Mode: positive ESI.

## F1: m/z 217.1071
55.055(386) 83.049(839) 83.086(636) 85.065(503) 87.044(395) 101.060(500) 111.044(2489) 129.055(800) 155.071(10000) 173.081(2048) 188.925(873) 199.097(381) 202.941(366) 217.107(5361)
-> Ion C10H17O5+, likely [M+H]+ of C10H16O5; structure open. RT = 401 s.
Structure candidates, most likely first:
  Lactone G (AA-DEG), O=C1CCCCC(=O)OCCOCCO1 as [M+H]+, p=21%
  bis(2-hydroxyethyl) hexanedioate, O=C(CCCCC(=O)OCCO)OCCO as [M+H-H2O]+, p=6%
  something else, p=73%
Peak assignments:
  83.049 = C5H7O+
  83.086 = C6H11+
  85.065 = C5H9O+
  101.060 = C5H9O2+
  111.044 = C6H7O2+
  129.055 = C6H9O3+ loss of C4H8O2
  155.071 = C8H11O3+ loss of C2H6O2
  173.081 = C8H13O4+ loss of C2H4O
  217.107 = C10H17O5+ precursor

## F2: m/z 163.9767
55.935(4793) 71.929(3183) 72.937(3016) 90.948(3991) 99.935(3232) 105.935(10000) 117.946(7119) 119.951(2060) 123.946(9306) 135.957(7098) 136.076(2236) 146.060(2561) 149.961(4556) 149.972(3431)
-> Likely inorganic or metal-containing ion. RT = 404 s

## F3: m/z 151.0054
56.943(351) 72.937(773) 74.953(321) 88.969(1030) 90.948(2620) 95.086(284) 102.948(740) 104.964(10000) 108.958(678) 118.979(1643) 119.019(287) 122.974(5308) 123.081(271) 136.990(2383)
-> Likely inorganic or metal-containing ion. RT = 401 s

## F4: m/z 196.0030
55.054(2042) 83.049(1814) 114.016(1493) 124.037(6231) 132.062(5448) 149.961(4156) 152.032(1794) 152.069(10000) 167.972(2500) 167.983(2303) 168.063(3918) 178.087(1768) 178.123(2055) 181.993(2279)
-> Likely inorganic or metal-containing ion. This scan alone may not settle the call. RT = 404 s

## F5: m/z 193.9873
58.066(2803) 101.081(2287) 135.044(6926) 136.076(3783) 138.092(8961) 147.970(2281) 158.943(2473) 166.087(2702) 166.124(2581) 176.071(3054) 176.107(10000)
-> Unknown. RT = 398 s

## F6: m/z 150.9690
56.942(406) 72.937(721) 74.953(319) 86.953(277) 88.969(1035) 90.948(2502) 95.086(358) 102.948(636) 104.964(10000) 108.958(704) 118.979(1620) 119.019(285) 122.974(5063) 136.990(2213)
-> Likely inorganic or metal-containing ion. RT = 400 s

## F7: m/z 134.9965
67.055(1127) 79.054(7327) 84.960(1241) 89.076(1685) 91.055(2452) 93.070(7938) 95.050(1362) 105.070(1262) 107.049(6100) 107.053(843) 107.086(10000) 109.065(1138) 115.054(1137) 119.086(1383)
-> Unassigned. RT = 406 s

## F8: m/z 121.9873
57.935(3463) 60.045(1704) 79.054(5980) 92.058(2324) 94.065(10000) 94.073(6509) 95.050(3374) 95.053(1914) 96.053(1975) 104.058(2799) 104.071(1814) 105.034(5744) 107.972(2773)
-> Unassigned. RT = 402 s

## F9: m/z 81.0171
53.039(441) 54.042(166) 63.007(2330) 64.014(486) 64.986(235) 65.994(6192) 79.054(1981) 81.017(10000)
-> Neutral losses: H2O to 63.007. RT = 399 s

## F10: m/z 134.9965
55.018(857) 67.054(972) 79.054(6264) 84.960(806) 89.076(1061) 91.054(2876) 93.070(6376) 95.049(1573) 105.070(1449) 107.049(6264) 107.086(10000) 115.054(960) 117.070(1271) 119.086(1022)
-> By mass alone: 55.018 C3H3O+. RT = 395 s

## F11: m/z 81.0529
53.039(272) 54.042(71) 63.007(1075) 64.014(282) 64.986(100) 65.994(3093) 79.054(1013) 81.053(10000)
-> Tentative composition C5H6N+. The selected precursor is its M+1 isotope peak. RT = 401 s

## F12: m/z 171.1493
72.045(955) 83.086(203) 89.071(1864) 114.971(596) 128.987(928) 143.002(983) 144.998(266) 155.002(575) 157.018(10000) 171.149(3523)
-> Tentative composition C9H19N2O+. Much of the strong signal is not assigned to this ion. RT = 399 s

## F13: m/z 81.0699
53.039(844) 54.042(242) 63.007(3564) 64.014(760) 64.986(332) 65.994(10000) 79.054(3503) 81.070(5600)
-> The ion is C6H9+. This scan alone may not settle the call. RT = 404 s

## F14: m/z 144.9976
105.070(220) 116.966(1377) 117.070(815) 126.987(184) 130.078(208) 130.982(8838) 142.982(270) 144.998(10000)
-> Likely inorganic or metal-containing ion. RT = 396 s

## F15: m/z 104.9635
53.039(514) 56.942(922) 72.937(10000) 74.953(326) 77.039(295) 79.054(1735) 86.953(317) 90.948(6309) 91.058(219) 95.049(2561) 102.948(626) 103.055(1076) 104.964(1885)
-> Likely iron adduct ion: FeCH5O2+. RT = 404 s

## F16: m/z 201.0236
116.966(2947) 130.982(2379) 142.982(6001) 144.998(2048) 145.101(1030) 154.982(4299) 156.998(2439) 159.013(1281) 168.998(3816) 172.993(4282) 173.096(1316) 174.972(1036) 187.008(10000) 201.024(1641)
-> Neutral losses: C2H4 to 172.993, CH4O to 168.998, C2H2O to 159.013, C2H6O to 154.982. RT = 405 s

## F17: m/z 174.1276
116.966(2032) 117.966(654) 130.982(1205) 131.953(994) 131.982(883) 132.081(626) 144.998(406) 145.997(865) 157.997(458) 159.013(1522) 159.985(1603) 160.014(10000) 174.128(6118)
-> Tentative composition C12H16N+. This ion alone may not settle the call. Much of the strong signal is not assigned to this ion. RT = 395 s

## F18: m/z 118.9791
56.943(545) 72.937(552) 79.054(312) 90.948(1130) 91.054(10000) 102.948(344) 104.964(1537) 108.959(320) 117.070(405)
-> Neutral losses: C2H4 to 90.948. RT = 397 s

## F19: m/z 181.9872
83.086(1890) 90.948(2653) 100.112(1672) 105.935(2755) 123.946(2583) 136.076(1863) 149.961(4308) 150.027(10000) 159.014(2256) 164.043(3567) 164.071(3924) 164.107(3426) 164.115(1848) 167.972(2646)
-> Likely inorganic or metal-containing ion. RT = 403 s

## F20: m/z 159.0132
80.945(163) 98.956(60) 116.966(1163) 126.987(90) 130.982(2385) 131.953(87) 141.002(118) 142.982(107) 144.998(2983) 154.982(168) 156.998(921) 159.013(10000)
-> Likely inorganic or metal-containing ion. This scan alone may not settle the call. RT = 397 s

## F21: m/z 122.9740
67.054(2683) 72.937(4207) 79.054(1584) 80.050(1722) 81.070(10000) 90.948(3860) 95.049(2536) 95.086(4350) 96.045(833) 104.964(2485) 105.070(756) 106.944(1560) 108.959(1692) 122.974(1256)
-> Neutral losses: H2O to 104.964, CH4O to 90.948. RT = 395 s

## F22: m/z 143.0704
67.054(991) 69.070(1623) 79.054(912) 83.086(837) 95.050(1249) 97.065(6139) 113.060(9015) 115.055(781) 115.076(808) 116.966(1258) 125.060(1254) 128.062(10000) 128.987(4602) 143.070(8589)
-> The ion is C7H11O3+. RT = 398 s.
Peak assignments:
  67.054 = C5H7+ loss of C2H4O3
  69.070 = C5H9+ loss of C2H2O3
  79.054 = C6H7+ loss of CH2O2 + H2O
  95.050 = C6H7O+ loss of CH4O2
  97.065 = C6H9O+ loss of CH2O2
  113.060 = C6H9O2+ loss of CH2O
  115.076 = C6H11O2+ loss of CO
  125.060 = C7H9O2+ loss of H2O
  143.070 = C7H11O3+ precursor

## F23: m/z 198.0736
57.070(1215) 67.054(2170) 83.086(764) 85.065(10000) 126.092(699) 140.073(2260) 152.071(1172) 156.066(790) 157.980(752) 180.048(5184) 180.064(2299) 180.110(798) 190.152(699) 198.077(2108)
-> Tentative composition C7H13NNaO4+. This ion alone may not settle the call. RT = 400 s.
Peak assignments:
  57.070 = C4H9+
  67.054 = C5H7+
  83.086 = C6H11+
  85.065 = C5H9O+
  156.066 = C7H10NO3+ loss of H3NaO
  180.064 = C7H11NNaO3+ loss of H2O

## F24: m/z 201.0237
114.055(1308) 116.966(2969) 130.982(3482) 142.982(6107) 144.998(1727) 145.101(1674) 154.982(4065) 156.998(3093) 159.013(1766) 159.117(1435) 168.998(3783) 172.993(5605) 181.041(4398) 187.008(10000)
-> Neutral losses: C2H4 to 172.993, CH4O to 168.998, C2H2O to 159.013, C2H6O to 154.982. RT = 394 s

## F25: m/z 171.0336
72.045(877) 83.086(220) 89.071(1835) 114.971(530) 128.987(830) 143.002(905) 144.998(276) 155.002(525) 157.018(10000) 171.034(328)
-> Likely calcium adduct ion: CaC7H10NNa+. RT = 396 s

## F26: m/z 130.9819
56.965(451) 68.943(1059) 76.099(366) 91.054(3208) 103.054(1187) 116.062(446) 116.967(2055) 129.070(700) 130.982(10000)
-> Unknown. RT = 395 s

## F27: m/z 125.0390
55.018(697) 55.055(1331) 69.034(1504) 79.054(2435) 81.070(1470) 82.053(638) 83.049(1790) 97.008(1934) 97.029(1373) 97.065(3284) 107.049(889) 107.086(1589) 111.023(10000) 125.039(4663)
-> Neutral losses: C2H4 to 97.008. RT = 401 s

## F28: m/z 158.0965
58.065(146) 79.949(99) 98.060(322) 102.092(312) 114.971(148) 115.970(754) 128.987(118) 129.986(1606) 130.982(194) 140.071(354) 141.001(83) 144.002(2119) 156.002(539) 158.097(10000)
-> Tentative composition C11H12N+. This spectrum alone may not be enough to confirm it. RT = 398 s

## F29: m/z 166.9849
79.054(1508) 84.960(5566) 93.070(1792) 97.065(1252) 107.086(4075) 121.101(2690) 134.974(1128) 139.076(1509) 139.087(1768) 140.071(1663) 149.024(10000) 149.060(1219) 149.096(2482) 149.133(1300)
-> Not annotated. RT = 397 s

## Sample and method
MS platform: Q Exactive HF
Preparation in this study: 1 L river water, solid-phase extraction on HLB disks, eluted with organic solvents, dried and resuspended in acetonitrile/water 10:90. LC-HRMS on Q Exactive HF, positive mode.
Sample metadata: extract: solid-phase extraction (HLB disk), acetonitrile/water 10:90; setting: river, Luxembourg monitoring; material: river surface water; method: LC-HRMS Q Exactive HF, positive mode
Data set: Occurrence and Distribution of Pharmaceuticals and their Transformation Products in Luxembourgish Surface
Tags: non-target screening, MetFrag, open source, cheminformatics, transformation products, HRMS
